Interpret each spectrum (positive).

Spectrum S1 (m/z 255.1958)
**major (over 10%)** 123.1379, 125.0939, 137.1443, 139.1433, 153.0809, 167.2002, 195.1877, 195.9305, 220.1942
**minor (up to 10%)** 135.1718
The ion is C15H27O3+. This scan alone may not settle the call. Some main peaks are unassigned, so the spectrum may be mixed. Observed at 11.9 min.

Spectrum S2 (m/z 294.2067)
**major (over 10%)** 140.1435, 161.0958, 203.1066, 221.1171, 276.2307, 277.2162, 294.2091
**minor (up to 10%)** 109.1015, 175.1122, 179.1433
Tentative formulas, best first: C17H28NO3+ (68% of fragment height). Under C17H28NO3+: peaks explained: 221.1171 C13H17O3+, 179.1433 C12H19O+, 175.1122 C12H15O+, 161.0958 C11H13O+, 140.1435 C9H18N+, 109.1015 C8H13+. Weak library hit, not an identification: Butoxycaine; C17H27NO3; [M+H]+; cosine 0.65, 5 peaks. Observed at 11.9 min.

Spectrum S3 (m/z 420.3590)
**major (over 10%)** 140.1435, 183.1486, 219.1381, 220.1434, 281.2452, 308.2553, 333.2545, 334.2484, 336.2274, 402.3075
Fragments with one fitting formula: 140.1435 C9H18N+. Tentative formulas, best first: C25H46N3O2+ (69% of fragment height). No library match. Observed at 12.0 min.

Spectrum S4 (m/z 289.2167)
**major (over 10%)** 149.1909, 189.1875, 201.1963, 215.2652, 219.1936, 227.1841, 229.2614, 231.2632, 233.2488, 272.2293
The ion is C19H29O2+. This scan alone may not settle the call. Some main peaks are unassigned, so the spectrum may be mixed. Observed at 12.0 min.

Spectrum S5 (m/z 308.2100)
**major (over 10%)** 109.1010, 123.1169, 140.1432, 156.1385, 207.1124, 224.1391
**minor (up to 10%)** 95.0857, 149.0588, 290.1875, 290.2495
Fragments with one fitting formula: 140.1432 C9H18N+, 123.1169 C9H15+, 109.1010 C8H13+, 95.0857 C7H11+. No confident formula. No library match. Observed at 12.0 min.

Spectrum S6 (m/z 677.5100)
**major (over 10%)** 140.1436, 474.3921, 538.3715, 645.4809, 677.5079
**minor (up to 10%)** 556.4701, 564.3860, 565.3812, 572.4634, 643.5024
Ion formula probably C37H74O8P+. This scan alone may not settle the call. Observed at 12.0 min.

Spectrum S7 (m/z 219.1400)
**major (over 10%)** 149.0598 [C9H9O2+ (C5H10 lost)], 201.1274 [C14H17O+ (H2O lost)], 219.1380 [precursor]
**minor (up to 10%)** 97.0650 [C6H9O+], 135.0805 [C9H11O+ (C5H8O lost)], 145.0650 [C10H9O+ (C4H10O lost)], 163.1483 [C12H19+ (C2O2 lost)], 173.0961 [C12H13O+ (C2H6O lost)], 177.0910 [C11H13O2+ (C3H6 lost)], 191.1068 [C12H15O2+ (C2H4 lost)]
Likely formula C14H18O2 ([M+H]+, ion C14H19O2+). Observed at 12.1 min.

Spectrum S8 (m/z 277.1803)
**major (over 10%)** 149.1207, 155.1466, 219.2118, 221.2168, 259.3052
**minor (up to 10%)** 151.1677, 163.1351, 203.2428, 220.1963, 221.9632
The ion is C17H25O3+. This scan alone may not settle the call. Some main peaks are unassigned, so the spectrum may be mixed. Observed at 12.1 min.

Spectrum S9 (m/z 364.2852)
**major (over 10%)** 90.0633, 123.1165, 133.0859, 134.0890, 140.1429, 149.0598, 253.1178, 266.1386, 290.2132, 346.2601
Fragments with one fitting formula: 140.1429 C9H18N+, 123.1165 C9H15+. No confident formula. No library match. Observed at 12.1 min.

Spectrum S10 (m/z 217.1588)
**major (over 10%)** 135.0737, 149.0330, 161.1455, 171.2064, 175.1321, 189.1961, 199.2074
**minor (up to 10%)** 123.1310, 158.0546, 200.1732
Ion formula probably C15H21O+. This scan alone may not settle the call. Some main peaks are unassigned, so the spectrum may be mixed. Observed at 12.2 min.

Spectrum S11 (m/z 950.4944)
**major (over 10%)** 101.0599 [C5H9O2+], 111.0443 [C6H7O2+], 115.0755 [C6H11O2+], 129.0547 [C6H9O3+], 169.0860 [C9H13O3+], 183.1016 [C10H15O3+], 187.0965 [C9H15O4+], 241.1436 [C13H21O4+], 287.1492 [C14H23O6+], 301.1649 [C15H25O6+]
Ion formula probably C45H76NO20+. Observed at 12.2 min.

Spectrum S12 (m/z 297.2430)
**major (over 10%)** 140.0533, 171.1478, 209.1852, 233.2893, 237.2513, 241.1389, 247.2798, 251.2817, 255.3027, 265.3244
The ion is C18H33O3+. This scan alone may not settle the call. Some main peaks are unassigned, so the spectrum may be mixed. Observed at 12.3 min.

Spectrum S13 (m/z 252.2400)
**major (over 10%)** 140.1435 [C9H18N+], 153.1386 [C9H17N2+ (C6H13N lost)], 180.1746 [C12H22N+ (C3H8N2 lost)], 195.1854 [C12H23N2+ (C3H7N lost)]
**minor (up to 10%)** 98.0965 [C6H12N+], 113.1074, 138.1278 [C9H16N+], 155.1543 [C9H19N2+ (C6H11N lost)]
Likely formula C15H29N3 ([M+H]+, ion C15H30N3+). Observed at 12.3 min.

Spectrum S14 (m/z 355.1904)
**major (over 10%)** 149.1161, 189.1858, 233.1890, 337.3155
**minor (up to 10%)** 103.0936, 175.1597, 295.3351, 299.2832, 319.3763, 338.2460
The ion is C22H27O4+. This scan alone may not settle the call. Observed at 12.4 min.

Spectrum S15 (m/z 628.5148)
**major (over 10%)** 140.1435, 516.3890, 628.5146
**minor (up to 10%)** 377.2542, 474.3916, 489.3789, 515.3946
Reads as inorganic or metal-containing ion. This scan alone may not settle the call. Observed at 12.4 min.

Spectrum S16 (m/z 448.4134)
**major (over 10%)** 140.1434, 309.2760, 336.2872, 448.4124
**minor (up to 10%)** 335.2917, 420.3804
Fragments with one fitting formula: 140.1434 C9H18N+. Tentative formulas, best first: C29H54NO2+ (47% of fragment height). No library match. Observed at 12.5 min.

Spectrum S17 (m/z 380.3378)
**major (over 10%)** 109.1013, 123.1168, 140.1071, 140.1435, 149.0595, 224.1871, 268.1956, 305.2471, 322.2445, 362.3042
Fragments with one fitting formula: 140.1435 C9H18N+, 123.1168 C9H15+, 109.1013 C8H13+. No confident formula. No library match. Observed at 12.5 min.

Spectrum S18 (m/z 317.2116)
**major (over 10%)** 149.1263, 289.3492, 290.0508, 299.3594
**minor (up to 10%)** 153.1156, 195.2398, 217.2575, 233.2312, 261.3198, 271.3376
The ion is C20H29O3+. This scan alone may not settle the call. Some main peaks are unassigned, so the spectrum may be mixed. Observed at 12.6 min.

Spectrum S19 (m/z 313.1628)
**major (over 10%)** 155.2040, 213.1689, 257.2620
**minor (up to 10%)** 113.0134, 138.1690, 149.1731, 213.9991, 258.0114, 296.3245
Ion formula probably C14H26NaO6+. This scan alone may not settle the call. Some main peaks are unassigned, so the spectrum may be mixed. Observed at 12.6 min.

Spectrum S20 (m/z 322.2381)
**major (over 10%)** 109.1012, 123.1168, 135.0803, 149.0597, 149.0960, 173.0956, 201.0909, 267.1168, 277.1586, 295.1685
Fragments with one fitting formula: 123.1168 C9H15+, 109.1012 C8H13+. Tentative formulas, best first: C19H32NO3+ (57% of fragment height). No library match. Observed at 12.6 min.

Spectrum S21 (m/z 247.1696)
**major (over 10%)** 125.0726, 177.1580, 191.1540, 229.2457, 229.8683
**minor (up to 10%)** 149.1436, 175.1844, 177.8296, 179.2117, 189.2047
The ion is C16H23O2+. This scan alone may not settle the call. Some main peaks are unassigned, so the spectrum may be mixed. Observed at 12.7 min.

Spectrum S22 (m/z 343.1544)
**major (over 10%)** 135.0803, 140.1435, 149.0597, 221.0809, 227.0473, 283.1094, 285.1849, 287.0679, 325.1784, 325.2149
Reads as metal adduct ion. Observed at 12.7 min.

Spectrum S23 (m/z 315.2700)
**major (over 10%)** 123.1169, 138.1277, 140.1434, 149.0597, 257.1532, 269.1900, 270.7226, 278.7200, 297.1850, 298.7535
Fragments with one fitting formula: 123.1169 C9H15+. No confident formula. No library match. Observed at 12.8 min.

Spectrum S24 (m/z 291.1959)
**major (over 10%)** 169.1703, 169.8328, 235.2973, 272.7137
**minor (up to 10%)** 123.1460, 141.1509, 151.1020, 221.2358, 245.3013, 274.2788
The ion is C18H27O3+. This scan alone may not settle the call. Some main peaks are unassigned, so the spectrum may be mixed. Observed at 12.8 min.

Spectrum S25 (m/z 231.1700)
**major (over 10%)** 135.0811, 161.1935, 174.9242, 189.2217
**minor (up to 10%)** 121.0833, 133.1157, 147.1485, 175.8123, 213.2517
Fragments with one fitting formula: 147.1485 C7H19N2O+. No confident formula. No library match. Observed at 12.9 min.

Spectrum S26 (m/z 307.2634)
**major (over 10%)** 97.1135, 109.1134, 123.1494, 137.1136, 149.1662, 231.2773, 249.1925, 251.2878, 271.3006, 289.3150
The ion is C20H35O2+. This scan alone may not settle the call. Some main peaks are unassigned, so the spectrum may be mixed. Observed at 13.0 min.

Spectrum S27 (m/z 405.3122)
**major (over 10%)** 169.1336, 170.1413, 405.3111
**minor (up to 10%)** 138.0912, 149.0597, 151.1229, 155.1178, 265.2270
Tentative formulas, best first: C24H41N2O3+ (100% of fragment height). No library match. Observed at 13.0 min.

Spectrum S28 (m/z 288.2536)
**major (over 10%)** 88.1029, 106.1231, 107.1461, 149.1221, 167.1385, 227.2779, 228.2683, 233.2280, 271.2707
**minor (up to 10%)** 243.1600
Ion formula probably C16H34NO3+. Some main peaks are unassigned, so the spectrum may be mixed. Observed at 13.1 min.

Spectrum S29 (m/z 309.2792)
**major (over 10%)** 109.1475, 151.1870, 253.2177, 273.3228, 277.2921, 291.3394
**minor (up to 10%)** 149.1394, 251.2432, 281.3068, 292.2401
The ion is C20H37O2+. This scan alone may not settle the call. Some main peaks are unassigned, so the spectrum may be mixed. Observed at 13.2 min.

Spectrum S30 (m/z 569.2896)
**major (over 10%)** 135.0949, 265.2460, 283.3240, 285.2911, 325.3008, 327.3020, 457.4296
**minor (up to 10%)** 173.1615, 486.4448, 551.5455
Ion formula probably C36H41O6+. This scan alone may not settle the call. Some main peaks are unassigned, so the spectrum may be mixed. Observed at 13.2 min.

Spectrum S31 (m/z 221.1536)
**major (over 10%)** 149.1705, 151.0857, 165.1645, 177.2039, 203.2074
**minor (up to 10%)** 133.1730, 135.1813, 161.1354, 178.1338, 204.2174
The ion is C14H21O2+. This scan alone may not settle the call. Some main peaks are unassigned, so the spectrum may be mixed. Observed at 13.4 min.

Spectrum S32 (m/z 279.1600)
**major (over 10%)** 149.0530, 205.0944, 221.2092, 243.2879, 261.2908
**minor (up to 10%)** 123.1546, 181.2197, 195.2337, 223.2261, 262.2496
Ion formula probably C16H23O4+. This scan alone may not settle the call. Some main peaks are unassigned, so the spectrum may be mixed. Observed at 13.5 min.

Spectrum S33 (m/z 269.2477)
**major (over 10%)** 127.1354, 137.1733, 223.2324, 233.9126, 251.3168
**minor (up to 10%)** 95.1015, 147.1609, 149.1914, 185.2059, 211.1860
The ion is C17H33O2+. This scan alone may not settle the call. Some main peaks are unassigned, so the spectrum may be mixed. Observed at 13.5 min.

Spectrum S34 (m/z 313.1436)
**major (over 10%)** 91.0544 [C7H7+], 149.0234 [C8H5O3+], 149.0598 [C9H9O2+], 149.0962 [C10H13O+]
**minor (up to 10%)** 109.1006, 123.1175, 151.1480, 191.0710, 277.2151, 313.1431 [precursor]
Likely Benzyl butyl phthalate, CCCCOC(=O)c1ccccc1C(=O)OCc1ccccc1 or a close isomer (C19H20O4, [M+H]+). Class: Benzene and substituted derivatives. Observed at 13.5 min.
Candidates for C19H20O4 [M+H]+, with the chance of each: Benzyl butyl phthalate, CCCCOC(=O)c1ccccc1C(=O)OCc1ccccc1, p=71%; none of these, p=29%

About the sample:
Species: Homo sapiens
MS platform: LTQ Orbitrap Velos
Sample metadata: treatment: icMERS-CoV infection; time: 12 h; method: lipidomics LC-MS/MS positive mode, HSS T3 column, LTQ Orbitrap Velos; material: primary human airway epithelial cells
Study: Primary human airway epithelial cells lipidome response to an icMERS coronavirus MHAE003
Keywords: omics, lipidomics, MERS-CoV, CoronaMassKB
